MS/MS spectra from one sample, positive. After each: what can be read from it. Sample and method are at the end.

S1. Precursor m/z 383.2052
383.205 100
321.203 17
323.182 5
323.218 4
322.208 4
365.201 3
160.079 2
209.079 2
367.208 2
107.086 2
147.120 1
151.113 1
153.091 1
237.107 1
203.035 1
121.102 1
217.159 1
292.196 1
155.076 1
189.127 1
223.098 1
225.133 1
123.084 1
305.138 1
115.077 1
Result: Small ions: 121.102 C9H13+, 115.077 C6H11O2+, 107.086 C8H11+. Formula: undetermined. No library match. tR 3.9 min.

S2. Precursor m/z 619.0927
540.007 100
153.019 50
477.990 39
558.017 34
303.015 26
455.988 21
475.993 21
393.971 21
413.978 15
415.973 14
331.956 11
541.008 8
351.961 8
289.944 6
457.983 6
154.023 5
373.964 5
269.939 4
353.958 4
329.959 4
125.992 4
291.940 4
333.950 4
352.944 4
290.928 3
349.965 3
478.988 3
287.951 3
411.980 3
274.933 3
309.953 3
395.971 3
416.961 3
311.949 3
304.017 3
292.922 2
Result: Reads as inorganic or metal-containing ion. tR 3.8 min.

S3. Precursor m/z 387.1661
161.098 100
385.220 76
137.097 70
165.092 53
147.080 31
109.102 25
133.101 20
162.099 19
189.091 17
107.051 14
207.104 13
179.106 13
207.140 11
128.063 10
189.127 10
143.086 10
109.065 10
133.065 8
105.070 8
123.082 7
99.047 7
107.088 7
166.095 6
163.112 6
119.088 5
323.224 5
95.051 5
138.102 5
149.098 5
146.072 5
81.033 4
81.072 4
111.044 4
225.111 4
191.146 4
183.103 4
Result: Likely formula C18H26O9 ([M+H]+, ion C18H27O9+). tR 3.6 min.
Fragment ions: 105.070 = C8H9+; 109.102 = C8H13+; 128.063 = C10H8+•; 133.101 = C10H13+; 137.097 = C9H13O+; 143.086 = C11H11+; 149.098 = C10H13O+; 161.098 = C11H13O+; 165.092 = C10H13O2+; 189.091 = C12H13O2+; 191.146 = C13H19O+; 207.104 = C12H15O3+; 207.140 = C13H19O2+

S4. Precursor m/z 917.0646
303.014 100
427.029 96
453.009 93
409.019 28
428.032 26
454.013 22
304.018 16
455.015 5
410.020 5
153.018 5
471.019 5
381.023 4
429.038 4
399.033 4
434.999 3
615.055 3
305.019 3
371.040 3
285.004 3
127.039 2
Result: Tentative composition C41H25O25+. tR 3.3 min.

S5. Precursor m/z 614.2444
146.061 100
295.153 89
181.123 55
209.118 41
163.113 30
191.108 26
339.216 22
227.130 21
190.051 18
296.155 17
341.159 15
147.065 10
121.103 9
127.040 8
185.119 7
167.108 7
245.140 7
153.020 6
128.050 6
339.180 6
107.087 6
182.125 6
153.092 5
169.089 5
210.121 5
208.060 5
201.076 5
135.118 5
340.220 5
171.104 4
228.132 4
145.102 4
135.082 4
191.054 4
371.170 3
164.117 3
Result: Tentative composition C28H40NO14+. tR 3.9 min.
Fragment ions: 107.087 = C8H11+; 121.103 = C9H13+; 127.040 = C6H7O3+; 128.050 = C9H6N+; 135.118 = C10H15+; 146.061 = C9H8NO+; 153.020 = C7H5O4+; 153.092 = C9H13O2+; 163.113 = C11H15O+; 167.108 = C10H15O2+; 171.104 = C9H15O3+; 181.123 = C11H17O2+; 185.119 = C10H17O3+; 190.051 = C10H8NO3+; 191.108 = C12H15O2+; 209.118 = C12H17O3+; 227.130 = C12H19O4+; 245.140 = C12H21O5+

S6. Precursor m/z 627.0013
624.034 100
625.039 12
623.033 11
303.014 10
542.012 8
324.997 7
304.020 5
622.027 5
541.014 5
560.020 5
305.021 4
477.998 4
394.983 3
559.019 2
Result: Composition C28H12NaO16+; not identified further. Another ion of the same compound would help confirm this. Some main peaks are unassigned, so the spectrum may be mixed. tR 3.7 min.

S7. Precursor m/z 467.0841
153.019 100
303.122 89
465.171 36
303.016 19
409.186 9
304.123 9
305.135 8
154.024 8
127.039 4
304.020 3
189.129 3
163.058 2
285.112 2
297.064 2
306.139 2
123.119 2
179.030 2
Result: Composition C20H19O13+; not identified further. tR 3.2 min.

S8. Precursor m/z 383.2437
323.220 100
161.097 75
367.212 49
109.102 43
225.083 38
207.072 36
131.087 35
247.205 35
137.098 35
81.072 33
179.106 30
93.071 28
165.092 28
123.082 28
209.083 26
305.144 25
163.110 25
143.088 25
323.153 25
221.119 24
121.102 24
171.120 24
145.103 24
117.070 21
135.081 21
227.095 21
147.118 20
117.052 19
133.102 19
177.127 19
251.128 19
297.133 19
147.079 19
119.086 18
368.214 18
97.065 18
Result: Tentative composition C21H35O6+. tR 3.6 min.

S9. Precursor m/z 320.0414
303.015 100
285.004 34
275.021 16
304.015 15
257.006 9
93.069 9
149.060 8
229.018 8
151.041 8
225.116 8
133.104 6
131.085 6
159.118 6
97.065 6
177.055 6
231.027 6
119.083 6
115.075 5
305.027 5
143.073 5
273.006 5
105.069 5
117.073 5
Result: [M+NH4]+ of C14H6O8; best candidate, uncertain: Ellagic acid, O=c1oc2c(O)c(O)cc3c(=O)oc4c(O)c(O)cc1c4c23. tR 3.8 min.
Chance of each structure for C14H6O8 [M+NH4]+: Ellagic acid, O=c1oc2c(O)c(O)cc3c(=O)oc4c(O)c(O)cc1c4c23, p=0.52; other, p=0.48
Fragment ions: 151.041 = C8H7O3+; 275.021 = C13H7O7+

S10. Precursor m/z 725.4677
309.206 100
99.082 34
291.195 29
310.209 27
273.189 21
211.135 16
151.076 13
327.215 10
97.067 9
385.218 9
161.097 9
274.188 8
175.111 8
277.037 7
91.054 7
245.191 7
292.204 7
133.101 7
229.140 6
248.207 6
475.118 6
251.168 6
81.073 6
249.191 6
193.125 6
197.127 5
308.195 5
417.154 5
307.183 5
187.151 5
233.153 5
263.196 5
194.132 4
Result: Small ions: 99.082 C6H11O+, 91.054 C7H7+. Formula: undetermined. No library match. tR 3.6 min.

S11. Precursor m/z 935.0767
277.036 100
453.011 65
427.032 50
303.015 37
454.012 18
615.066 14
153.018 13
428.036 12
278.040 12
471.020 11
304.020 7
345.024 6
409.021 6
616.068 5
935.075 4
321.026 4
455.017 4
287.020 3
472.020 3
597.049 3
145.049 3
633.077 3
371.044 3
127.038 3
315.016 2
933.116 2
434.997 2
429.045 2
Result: [M+H]+ of C41H26O26; a weak lead is O=C1Oc2cc3c(c(O)c2O)-c2c(cc(O)c(O)c2O)C(=O)OC2C(O)OC4COC(=O)c5cc(c(O)c(O)c5-c5c(cc(O)c(O)c5O)C(=O)OC4C2OC3=O)Oc2c1cc(O)c(O)c2O or something close to it. Likely class: Tannins. tR 3.4 min.
Fragment ions: 277.036 = C13H9O7+; 427.032 = C20H11O11+; 615.066 = C27H19O17+

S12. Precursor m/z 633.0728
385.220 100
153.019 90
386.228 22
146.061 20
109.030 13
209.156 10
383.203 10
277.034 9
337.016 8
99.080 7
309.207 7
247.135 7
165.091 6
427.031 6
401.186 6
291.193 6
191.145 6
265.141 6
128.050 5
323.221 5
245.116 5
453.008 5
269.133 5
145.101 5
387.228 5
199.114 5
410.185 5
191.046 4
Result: Small ions: 128.050 C9H6N+, 109.030 C6H5O2+. Formula: undetermined. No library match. tR 3.6 min.

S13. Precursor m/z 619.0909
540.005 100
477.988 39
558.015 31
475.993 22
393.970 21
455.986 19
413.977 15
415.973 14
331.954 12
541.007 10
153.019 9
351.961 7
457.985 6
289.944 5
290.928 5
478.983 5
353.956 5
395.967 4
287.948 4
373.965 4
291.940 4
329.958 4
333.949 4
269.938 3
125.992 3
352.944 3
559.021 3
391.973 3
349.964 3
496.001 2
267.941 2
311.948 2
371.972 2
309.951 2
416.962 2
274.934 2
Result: Reads as inorganic or metal-containing ion. tR 3.4 min.

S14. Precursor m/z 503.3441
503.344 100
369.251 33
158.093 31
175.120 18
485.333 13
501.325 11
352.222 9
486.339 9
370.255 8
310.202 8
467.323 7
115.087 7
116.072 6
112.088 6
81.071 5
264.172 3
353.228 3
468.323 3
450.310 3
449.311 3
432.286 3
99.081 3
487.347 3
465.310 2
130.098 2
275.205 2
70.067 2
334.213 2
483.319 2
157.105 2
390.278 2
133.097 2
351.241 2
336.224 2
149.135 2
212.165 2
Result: Losses from the precursor: H2O to 485.333, 2 H2O to 467.323. Small ions: 158.093 C6H12N3O2+, 130.098 C5H12N3O+, 116.072 C5H10NO2+, 115.087 C5H11N2O+, 81.071 C6H9+. Formula: undetermined. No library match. tR 3.6 min.

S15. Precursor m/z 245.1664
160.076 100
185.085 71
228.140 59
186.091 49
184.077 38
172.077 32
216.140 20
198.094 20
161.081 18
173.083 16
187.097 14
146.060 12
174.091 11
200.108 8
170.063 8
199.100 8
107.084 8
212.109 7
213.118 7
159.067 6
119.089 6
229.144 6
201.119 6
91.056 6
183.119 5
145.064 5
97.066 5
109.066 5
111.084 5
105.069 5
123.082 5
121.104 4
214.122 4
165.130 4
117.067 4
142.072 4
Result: Losses from the precursor: NH3 to 228.140. Ranked ion formulas (unconfirmed): C15H21N2O+ (46% of fragment height). Top candidate: [M+H]+ of C15H20N2O. Under C15H21N2O+: fragment formulas: 228.140 C15H18NO+, 216.140 C14H18NO+, 200.108 C13H14NO+, 183.119 C14H15+, 172.077 C11H10NO+, 165.130 C11H17O+, 160.076 C10H10NO+, 109.066 C7H9O+, 97.066 C6H9O+, 91.056 C7H7+. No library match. tR 3.2 min.

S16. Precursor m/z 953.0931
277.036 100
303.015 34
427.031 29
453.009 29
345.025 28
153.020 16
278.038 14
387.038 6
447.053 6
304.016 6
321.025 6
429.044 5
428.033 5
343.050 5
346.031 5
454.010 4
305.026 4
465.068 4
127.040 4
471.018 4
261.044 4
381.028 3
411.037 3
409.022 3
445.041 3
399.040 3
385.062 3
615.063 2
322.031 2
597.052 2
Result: [M+H]+ of C41H28O27; a weak lead is O=C(O)c1cc(O)c(O)c(O)c1Oc1cc2c(c(O)c1O)-c1c(cc(O)c(O)c1O)C(=O)OCC1OC(O)C3OC(=O)c4cc(O)c(O)c(O)c4-c4c(cc(O)c(O)c4O)C(=O)OC3C1OC2=O or something close to it. Likely class: Tannins. tR 3.5 min.
Fragment ions: 153.020 = C7H5O4+; 277.036 = C13H9O7+; 321.025 = C14H9O9+; 345.025 = C16H9O9+; 387.038 = C18H11O10+; 427.031 = C20H11O11+

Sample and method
Source given for the study: food metagenome
Instrument: maXis
Study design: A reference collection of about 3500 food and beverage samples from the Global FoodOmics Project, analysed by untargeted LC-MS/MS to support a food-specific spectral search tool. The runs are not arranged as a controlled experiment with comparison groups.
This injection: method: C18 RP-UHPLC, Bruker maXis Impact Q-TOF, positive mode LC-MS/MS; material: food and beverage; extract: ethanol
Study: Global Foodomics dataset 3500
Tags: food
Repository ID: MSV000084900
